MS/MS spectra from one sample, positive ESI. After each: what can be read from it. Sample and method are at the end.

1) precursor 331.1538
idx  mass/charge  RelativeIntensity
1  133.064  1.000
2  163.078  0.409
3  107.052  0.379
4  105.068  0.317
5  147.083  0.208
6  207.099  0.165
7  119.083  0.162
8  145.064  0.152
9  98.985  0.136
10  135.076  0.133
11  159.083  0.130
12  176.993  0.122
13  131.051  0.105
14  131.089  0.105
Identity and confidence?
Likely formula C19H22O5 ([M+H]+, ion C19H23O5+). Retention 4.8 min.

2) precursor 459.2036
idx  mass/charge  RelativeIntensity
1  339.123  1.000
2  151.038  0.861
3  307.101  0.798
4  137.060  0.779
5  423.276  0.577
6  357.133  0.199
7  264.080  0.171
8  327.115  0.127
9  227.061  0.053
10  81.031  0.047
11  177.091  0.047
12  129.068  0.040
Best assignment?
Tentative formulas, best first: C26H27N4O4+ (score 0.12, explains 85%). Retention 4.9 min.

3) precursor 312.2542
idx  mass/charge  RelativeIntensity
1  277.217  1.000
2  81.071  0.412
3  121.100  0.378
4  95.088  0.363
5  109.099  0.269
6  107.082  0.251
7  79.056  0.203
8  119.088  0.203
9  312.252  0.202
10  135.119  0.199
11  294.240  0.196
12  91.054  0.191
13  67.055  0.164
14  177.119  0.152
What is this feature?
The ion is C18H34NO3+. A better scan would help confirm this. Retention 4.9 min.

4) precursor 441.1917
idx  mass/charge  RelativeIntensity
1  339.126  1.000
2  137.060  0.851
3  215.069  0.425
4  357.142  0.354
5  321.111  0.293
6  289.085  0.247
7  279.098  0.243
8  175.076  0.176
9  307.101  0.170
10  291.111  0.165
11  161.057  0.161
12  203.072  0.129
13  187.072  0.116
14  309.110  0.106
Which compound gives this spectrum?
The ion is C25H29O7+. A better scan would help confirm this. Retention 4.9 min.

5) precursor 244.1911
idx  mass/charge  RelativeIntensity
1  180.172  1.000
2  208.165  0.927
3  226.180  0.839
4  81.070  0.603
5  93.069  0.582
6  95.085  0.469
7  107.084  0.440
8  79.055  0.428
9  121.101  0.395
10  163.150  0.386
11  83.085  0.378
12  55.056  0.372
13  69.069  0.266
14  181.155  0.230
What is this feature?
Likely formula C13H25NO3 ([M+H]+, ion C13H26NO3+). Retention 4.9 min.

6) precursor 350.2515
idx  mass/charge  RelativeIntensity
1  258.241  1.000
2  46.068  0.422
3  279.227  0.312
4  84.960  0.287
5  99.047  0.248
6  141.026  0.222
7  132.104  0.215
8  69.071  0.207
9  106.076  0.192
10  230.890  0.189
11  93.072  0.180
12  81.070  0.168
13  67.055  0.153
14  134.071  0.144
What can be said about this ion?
Small ions: 81.070 C6H9+, 69.071 C5H9+, 67.055 C5H7+. Retention 4.9 min.

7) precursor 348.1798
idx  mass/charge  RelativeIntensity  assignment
1  133.064  1.000  C9H9O+
2  105.072  0.345
3  163.073  0.291
4  107.048  0.273
5  121.066  0.216  C8H9O+
6  91.054  0.183  C7H7+
7  147.082  0.170
8  145.063  0.138
9  181.087  0.105  C13H11N+•
10  159.083  0.104
11  225.119  0.078
12  239.109  0.064
13  135.078  0.054
14  57.036  0.047
Which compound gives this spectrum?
Tentatively OCC(O)COc1ccc(Cc2ccc(OCC3CO3)cc2)cc1 (C19H22O5, [M+NH4]+). A better scan would help confirm this. (p = 0.55). Retention 4.8 min.
Possible structures for C19H22O5 [M+NH4]+ (probability): 0.55 OCC(O)COc1ccc(Cc2ccc(OCC3CO3)cc2)cc1; 0.45 other

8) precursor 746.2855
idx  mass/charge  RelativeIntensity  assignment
1  177.052  1.000
2  323.129  0.743  C20H19O4+
3  291.100  0.622  C19H15O3+
4  517.193  0.608  C23H33O13+
5  341.132  0.539  C27H17+
6  517.177  0.332
7  145.028  0.234  C9H5O2+
8  137.059  0.228  C8H9O2+
9  323.141  0.197  C24H19O+
10  487.167  0.054
Best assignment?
The ion is C40H44NO13+. (p = 0.98). Retention 4.9 min.

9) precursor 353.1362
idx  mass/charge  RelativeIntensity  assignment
1  353.137  1.000  precursor
2  317.197  0.167
3  119.087  0.154  C9H11+
4  105.071  0.096  C8H9+
5  101.059  0.094  C5H9O2+
6  205.071  0.045
Identity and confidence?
Best ion formula, uncertain: C19H22NaO5+. Another ion of the same compound would help confirm this. (p = 0.69). Retention 4.9 min.

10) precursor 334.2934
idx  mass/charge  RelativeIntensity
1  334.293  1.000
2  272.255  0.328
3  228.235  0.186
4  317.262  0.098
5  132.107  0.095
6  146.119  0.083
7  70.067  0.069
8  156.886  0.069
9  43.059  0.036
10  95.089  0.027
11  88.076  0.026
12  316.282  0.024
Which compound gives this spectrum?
Small ions: 88.076 C4H10NO+. Retention 4.8 min.

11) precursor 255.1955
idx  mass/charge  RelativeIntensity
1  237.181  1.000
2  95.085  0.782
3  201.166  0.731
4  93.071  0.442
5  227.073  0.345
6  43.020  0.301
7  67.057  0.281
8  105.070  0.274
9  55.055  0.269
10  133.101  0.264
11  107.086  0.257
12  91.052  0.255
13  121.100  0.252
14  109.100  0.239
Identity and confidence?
The ion is C15H27O3+. Retention 4.9 min.

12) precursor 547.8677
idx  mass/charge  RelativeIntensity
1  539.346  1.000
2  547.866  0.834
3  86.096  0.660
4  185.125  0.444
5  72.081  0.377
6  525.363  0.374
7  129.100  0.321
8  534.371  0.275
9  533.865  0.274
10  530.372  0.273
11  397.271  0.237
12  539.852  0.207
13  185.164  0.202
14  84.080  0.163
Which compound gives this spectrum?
Small ions: 86.096 C5H12N+, 84.080 C5H10N+, 72.081 C4H10N+. Retention 4.7 min.

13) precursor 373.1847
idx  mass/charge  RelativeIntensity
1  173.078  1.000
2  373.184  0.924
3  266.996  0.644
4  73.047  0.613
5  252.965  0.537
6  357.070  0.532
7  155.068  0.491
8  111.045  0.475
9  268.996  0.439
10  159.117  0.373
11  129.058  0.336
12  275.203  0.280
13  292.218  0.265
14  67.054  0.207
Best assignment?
Small ions: 159.117 C12H15+, 67.054 C5H7+. Retention 4.8 min.

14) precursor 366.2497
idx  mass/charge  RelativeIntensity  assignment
1  99.045  1.000  C5H7O2+
2  133.065  0.124  C9H9O+
3  181.085  0.109  C10H13O3+
4  80.054  0.048
5  143.067  0.032
6  88.075  0.025
7  70.070  0.023
What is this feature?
Tentatively C=CC(=O)OCCOCCOCCOCCOCCOCCCC (C17H32O7, [M+NH4]+). (p = 0.60). Retention 4.9 min.
Possible structures for C17H32O7 [M+NH4]+ (probability): 0.60 C=CC(=O)OCCOCCOCCOCCOCCOCCCC; 0.40 other

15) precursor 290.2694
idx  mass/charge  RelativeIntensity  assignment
1  290.267  1.000  precursor
2  228.232  0.656  C14H30NO+
3  88.076  0.140  C4H10NO+
4  272.252  0.094
5  102.090  0.089  C5H12NO+
6  70.066  0.074  C4H8N+
7  57.072  0.035
8  156.888  0.024
9  106.085  0.020
10  69.033  0.018
11  107.047  0.017
12  189.016  0.017
13  184.210  0.017
14  44.054  0.017
Annotation?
Likely formula C16H35NO3 ([M+H]+, ion C16H36NO3+). (p = 0.78). Retention 4.9 min.
Possible structures for C16H35NO3 [M+H]+ (probability): 0.23 N,N-bis(2-hydroxyethyl)dodecan-1-amine oxide, CCCCCCCCCCCC[N+]([O-])(CCO)CCO; 0.21 2-[decyl-[2-(2-hydroxyethoxy)ethyl]amino]ethanol, CCCCCCCCCCN(CCO)CCOCCO; 0.05 1-[bis(2-hydroxyethyl)amino]dodecan-2-ol, CCCCCCCCCCC(O)CN(CCO)CCO; 0.51 other

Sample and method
Source given for the study: unidentified soil organisms
Acquired on: TripleTOF 5600
Sample: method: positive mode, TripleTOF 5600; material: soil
Study: Nitrogen deposition soil samples
Tags: untargeted soil metabolomics
MassIVE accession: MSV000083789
